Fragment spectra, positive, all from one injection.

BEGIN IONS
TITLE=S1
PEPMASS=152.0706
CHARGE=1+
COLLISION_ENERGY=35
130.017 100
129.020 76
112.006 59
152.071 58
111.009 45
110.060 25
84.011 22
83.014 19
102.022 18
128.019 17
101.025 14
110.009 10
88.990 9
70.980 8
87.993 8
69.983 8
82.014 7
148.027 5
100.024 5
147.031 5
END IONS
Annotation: Precursor loses C2H2O to 110.060. C8H10NO2+; most likely C8H9NO2 as [M+H]+. No structure assigned. Much of the strong signal is not assigned to this ion. Elutes at 34 s.

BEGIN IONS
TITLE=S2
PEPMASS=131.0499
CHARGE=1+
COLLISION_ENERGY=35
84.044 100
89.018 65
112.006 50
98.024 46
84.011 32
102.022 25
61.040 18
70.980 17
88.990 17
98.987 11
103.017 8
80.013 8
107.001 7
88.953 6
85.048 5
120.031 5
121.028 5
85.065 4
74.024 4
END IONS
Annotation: No formula scored well. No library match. Elutes at 34 s.

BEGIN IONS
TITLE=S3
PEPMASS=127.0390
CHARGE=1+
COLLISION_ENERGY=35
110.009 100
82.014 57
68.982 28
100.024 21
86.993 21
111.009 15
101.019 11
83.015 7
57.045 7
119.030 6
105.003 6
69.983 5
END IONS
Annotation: Tentative composition C6H7O3+. The call may need more than this one scan. Much of the strong signal is not assigned to this ion. Elutes at 34 s.

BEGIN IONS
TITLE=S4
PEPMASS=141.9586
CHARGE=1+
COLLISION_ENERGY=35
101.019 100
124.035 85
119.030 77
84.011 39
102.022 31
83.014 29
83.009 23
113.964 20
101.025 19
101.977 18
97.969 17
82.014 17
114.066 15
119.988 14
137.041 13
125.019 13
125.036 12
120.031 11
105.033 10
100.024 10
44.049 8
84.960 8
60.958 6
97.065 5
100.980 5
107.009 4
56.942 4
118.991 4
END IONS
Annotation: No formula scored well. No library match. The spectrum may be mixed. Elutes at 35 s.

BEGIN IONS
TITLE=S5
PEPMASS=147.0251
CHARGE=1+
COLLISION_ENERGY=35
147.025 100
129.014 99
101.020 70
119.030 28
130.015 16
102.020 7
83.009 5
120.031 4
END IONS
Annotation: Precursor loses H2O to 129.014, CO to 119.030, CH2O2 to 101.020. No formula scored well. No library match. Elutes at 35 s.

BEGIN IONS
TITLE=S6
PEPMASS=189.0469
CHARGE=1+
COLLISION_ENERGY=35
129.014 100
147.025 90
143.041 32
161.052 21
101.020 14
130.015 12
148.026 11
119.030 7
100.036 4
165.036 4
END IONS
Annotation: Probably not a sample metabolite as such: magnesium adduct ion, MgC3H9N4O4+. Estimated probability 0.70. Elutes at 36 s.

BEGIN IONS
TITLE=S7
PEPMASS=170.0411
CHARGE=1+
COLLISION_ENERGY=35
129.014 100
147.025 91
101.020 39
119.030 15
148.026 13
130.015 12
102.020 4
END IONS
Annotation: Probably not a sample metabolite as such: magnesium adduct ion, MgC4H8N3O3+. Estimated probability 0.78. Elutes at 37 s.

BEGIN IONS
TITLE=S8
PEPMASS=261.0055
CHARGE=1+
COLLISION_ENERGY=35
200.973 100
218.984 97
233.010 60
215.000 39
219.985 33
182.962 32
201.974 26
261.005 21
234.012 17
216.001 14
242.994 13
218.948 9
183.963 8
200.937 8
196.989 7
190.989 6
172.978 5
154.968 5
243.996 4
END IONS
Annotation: Reads as inorganic or metal-containing ion. This scan alone may not settle the call. Estimated probability 0.78. Elutes at 37 s.

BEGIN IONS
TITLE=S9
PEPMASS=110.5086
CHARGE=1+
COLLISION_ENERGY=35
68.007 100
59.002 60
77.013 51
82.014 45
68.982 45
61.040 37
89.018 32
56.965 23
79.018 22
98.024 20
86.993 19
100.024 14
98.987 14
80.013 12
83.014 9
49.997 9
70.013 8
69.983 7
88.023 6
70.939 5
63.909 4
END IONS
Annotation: No formula scored well. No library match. Elutes at 38 s.

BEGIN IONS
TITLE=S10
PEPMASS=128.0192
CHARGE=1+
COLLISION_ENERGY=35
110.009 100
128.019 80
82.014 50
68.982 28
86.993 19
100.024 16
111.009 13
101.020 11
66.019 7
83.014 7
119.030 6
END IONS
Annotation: Probably not a sample metabolite as such: magnesium adduct ion, MgC3H6NO3+. Estimated probability 0.56. Elutes at 38 s.

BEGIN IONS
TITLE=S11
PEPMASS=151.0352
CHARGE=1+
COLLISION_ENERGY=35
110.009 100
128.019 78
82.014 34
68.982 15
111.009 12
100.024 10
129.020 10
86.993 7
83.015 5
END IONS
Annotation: Probably not a sample metabolite as such: magnesium adduct ion, MgC5H7N2O2+. This scan alone may not settle the call. Estimated probability 0.77. Elutes at 38 s.

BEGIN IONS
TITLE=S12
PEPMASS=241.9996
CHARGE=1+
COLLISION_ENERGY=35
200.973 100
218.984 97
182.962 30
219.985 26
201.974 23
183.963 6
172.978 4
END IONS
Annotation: Reads as inorganic or metal-containing ion. Estimated probability 0.80. Elutes at 38 s.

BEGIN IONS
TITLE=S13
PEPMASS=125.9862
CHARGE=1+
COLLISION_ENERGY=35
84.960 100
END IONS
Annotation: Reads as inorganic or metal-containing ion. This scan alone may not settle the call. Estimated probability 0.78. Elutes at 38 s.

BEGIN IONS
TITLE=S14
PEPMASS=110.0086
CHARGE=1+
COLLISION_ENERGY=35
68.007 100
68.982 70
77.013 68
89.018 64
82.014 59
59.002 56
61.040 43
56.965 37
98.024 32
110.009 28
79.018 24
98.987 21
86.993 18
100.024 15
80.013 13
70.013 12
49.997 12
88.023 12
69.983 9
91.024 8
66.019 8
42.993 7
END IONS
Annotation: Precursor loses CO to 82.014. No formula scored well. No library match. Elutes at 39 s.

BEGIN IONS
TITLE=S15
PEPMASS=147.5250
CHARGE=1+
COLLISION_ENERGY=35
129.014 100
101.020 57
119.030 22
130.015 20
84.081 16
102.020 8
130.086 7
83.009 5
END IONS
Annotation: No formula scored well. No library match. Elutes at 39 s.

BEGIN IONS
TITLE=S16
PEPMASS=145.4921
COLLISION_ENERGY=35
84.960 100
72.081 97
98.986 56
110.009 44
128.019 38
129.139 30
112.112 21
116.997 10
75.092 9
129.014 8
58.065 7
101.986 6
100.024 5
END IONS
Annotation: No formula scored well. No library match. Elutes at 41 s.

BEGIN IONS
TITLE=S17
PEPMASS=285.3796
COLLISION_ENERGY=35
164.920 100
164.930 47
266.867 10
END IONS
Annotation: Reads as inorganic or metal-containing ion. Estimated probability 0.80. Elutes at 45 s.

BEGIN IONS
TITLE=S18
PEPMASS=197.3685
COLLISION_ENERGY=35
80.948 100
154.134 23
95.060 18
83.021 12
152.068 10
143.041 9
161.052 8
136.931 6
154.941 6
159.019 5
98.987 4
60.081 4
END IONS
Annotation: No formula scored well. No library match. Elutes at 46 s.

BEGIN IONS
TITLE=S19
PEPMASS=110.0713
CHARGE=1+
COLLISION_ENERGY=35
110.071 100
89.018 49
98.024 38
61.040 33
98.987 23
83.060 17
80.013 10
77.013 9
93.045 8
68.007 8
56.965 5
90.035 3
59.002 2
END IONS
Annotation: Precursor loses NH3 to 93.045, HCN to 83.060. Fragments: 93.045 C5H5N2+, 83.060 C4H7N2+. Composition C5H8N3+; not identified further. May be an in-source fragment. Much of the strong signal is not assigned to this ion. Elutes at 46 s.

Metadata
Instrument: Thermo Orbitrap Exploris 480
Preparation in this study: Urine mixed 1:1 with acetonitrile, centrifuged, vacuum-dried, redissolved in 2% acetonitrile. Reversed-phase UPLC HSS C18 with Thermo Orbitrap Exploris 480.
Run type: pooled QC
Sample: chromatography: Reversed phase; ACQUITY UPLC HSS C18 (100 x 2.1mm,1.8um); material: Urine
Data set: Urine Metabolite Profiling in Indian Male Population at High Altitude using Liquid Chromatography – Mass Spectrometry: A Longitudinal Pilot Study
